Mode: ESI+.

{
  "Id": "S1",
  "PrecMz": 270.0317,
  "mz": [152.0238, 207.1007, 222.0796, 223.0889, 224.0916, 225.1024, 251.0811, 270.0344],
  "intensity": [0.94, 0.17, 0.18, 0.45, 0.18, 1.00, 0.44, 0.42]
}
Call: Ion formula probably C8H10FN3NaO3S+. This scan alone may not settle the call. Retention time: 0.6 min.

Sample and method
Species: Homo sapiens
Acquired on: maXis
Preparation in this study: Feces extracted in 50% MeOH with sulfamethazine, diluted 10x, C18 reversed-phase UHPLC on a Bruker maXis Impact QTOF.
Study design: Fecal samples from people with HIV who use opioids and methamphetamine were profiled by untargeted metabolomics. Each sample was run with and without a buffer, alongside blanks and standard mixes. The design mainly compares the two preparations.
Sample: treatment: with buffer; extract: 50% methanol; material: feces; clinical group: HIV infection with opioid and methamphetamine addiction; method: C18 RP-UHPLC, Bruker maXis Impact
Project: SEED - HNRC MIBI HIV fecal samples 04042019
